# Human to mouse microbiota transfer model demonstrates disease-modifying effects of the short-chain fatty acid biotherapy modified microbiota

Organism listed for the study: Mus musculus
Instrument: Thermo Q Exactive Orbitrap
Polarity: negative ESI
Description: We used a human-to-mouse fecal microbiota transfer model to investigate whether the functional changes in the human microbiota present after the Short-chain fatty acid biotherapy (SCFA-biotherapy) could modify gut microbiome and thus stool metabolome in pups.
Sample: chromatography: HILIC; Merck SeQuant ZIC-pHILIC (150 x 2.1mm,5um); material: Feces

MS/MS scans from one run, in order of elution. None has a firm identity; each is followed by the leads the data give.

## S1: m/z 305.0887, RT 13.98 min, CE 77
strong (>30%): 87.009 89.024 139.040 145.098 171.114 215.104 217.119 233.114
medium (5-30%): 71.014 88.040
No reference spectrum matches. No confident formula. By mass alone: 171.114 C8H15N2O2-, 145.098 C6H13N2O2-, 139.040 C7H7O3-, 89.024 C3H5O3-, 88.040 C3H6NO2-, 87.009 C3H3O3-, 71.014 C3H3O2-. The spectrum may be mixed.

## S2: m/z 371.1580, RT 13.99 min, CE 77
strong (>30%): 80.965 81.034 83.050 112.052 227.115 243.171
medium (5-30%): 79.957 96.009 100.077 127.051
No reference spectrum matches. No confident formula. By mass alone: 127.051 C5H7N2O2-, 112.052 C4H6N3O-, 100.077 C5H10NO-, 96.009 C4H2NO2-, 83.050 C5H7O-, 81.034 C5H5O-. The spectrum may be mixed.

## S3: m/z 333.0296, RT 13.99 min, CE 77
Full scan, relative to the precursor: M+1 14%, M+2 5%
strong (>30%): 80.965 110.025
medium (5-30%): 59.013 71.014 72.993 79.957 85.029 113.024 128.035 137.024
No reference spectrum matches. Ranked ion formulas (unconfirmed): C13H9N4O5S-, score 0.80. Top candidate: [M-H]- of C13H10N4O5S. Under C13H9N4O5S-: peaks explained: 137.024 C7H5O3-, 113.024 C5H5O3-, 110.025 C5H4NO2-, 80.965 HO3S-, 72.993 C2HO3-, 71.014 C3H3O2-, 59.013 C2H3O2-.

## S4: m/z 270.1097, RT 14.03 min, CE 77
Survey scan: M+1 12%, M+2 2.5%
strong (>30%): 154.062 [C6H8N3O2- (C5H8O3 lost)]
medium (5-30%): 67.030 [C3H3N2-] 93.046 [C5H5N2- (C6H11NO5 lost)] 96.045 [C5H6NO- (C6H10N2O4 lost)] 110.072 [C5H8N3- (C6H8O5 lost)] 137.035 [C6H5N2O2- (C5H11NO3 lost)] 155.066
weak (<5%): 72.009 [C2H2NO2- (C9H14N2O3 lost)] 80.965 81.046 [C4H5N2- (C7H11NO5 lost)]
Ion C11H16N3O5-, likely [M-H]- of C11H17N3O5; structure open. (p = 0.77)

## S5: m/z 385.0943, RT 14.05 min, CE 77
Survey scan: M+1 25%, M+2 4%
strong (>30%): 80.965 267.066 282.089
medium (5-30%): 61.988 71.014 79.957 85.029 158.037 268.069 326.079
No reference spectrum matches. No confident formula. By mass alone: 85.029 C4H5O2-, 71.014 C3H3O2-.

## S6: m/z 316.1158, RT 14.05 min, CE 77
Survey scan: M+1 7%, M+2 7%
strong (>30%): 78.959 [O3P-]
medium (5-30%): 60.993 [CHO3-] 71.014 [C3H3O2-] 79.957 80.965 96.969 [H2O4P-] 100.040 [C4H6NO2-] 125.001 [C2H6O4P- (C8H17NO4 lost)] 152.996 [C3H6O5P- (C7H17NO3 lost)] 171.006 [C3H8O6P- (C7H15NO2 lost)]
Likely Glycero-3-phosphocholine, C[N+](C)(C)CCOP(=O)([O-])OCC(O)CO or a close isomer (C8H20NO6P, [M+CH3COO]-). (p = 0.90).
Ranked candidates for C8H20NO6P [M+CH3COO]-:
- 0.34 Glycero-3-phosphocholine, C[N+](C)(C)CCOP(=O)([O-])OCC(O)CO
- 0.66 not listed

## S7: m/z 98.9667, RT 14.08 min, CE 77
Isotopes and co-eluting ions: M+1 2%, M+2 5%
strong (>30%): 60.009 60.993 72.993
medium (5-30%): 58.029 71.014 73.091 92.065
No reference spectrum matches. No confident formula.

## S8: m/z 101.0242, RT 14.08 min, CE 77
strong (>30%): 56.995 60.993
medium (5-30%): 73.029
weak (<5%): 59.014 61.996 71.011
Best ion formula, uncertain: C4H5O3-. May be an in-source fragment. Much of the strong signal is not assigned to this ion. The spectrum may be mixed.

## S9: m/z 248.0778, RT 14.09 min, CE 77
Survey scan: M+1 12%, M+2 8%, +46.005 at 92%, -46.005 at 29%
strong (>30%): 71.014 [C3H3O2- (C6H11NO5 lost)] 75.009 [C2H3O3- (C7H11NO4 lost)] 79.957 80.965 85.029 [C4H5O2- (C5H9NO5 lost)] 87.009 [C3H3O3- (C6H11NO4 lost)] 88.040 [C3H6NO2- (C6H8O5 lost)] 89.024 [C3H5O3- (C6H9NO4 lost)] 172.061 [C7H10NO4- (C2H4O3 lost)] 190.072 [C7H12NO5- (C2H2O2 lost)]
Best ion formula, uncertain: C9H14NO7-. (p = 0.58)

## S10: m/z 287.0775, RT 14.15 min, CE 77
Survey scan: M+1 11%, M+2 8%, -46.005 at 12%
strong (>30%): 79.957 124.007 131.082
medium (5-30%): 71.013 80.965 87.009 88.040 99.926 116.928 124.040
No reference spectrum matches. No confident formula. By mass alone: 131.082 C5H11N2O2-, 124.040 C6H6NO2-, 88.040 C3H6NO2-, 87.009 C3H3O3-, 71.013 C3H3O2-.

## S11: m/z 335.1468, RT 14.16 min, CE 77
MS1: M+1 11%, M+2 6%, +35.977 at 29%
strong (>30%): 79.957 80.965 105.019 [C3H5O4-] 110.025 [C5H4NO2-] 131.082 [C5H11N2O2-]
medium (5-30%): 124.040 [C6H6NO2-] 145.098 [C6H13N2O2- (C7H10O6 lost)] 185.130 [C9H17N2O2- (C4H6O6 lost)] 212.072 247.130 [C10H19N2O5- (C3H4O3 lost)]
Best ion formula, uncertain: C13H23N2O8-. Another ion of the same compound would help confirm this. (p = 0.58)

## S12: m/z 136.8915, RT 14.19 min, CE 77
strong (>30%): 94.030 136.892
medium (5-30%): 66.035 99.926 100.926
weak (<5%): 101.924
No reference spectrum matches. No confident formula.

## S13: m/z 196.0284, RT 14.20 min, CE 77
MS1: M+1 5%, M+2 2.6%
strong (>30%): 75.008 [C2H3O3- (C3H7NO2S lost)] 79.957 124.007 [C2H6NO3S- taurine]
medium (5-30%): 59.013 [C2H3O2- acetate or sugar cross-ring ion] 71.014 [C3H3O2- (C2H7NO3S lost)] 72.993 [C2HO3- (C3H9NO2S lost)] 87.009 [C3H3O3- (C2H7NO2S lost)] 105.019 [C3H5O4- (C2H5NOS lost)] 108.045 129.019 [C5H5O4- (H5NOS lost)]
[M-H]- of C5H11NO5S, probably Tauropine, CC(NCCS(=O)(=O)O)C(=O)O. (p = 0.75).
Ranked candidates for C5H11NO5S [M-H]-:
- 0.75 Tauropine, CC(NCCS(=O)(=O)O)C(=O)O
- 0.25 not listed

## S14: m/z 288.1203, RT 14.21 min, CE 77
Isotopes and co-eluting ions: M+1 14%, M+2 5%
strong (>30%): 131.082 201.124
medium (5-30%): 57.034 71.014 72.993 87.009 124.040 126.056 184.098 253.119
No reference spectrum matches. Ranked ion formulas (unconfirmed): C11H18N3O6-, score 0.56. Top candidate: [M-H]- of C11H19N3O6. Under C11H18N3O6-: fragments: 201.124 C9H17N2O3-, 184.098 C9H14NO3-, 131.082 C5H11N2O2-, 126.056 C6H8NO2-, 124.040 C6H6NO2-, 87.009 C3H3O3-, 72.993 C2HO3-, 71.014 C3H3O2-, 57.034 C3H5O-.

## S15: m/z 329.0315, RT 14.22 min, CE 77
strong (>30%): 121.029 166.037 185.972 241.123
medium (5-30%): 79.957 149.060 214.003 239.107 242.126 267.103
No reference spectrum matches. No confident formula. The spectrum may be mixed.
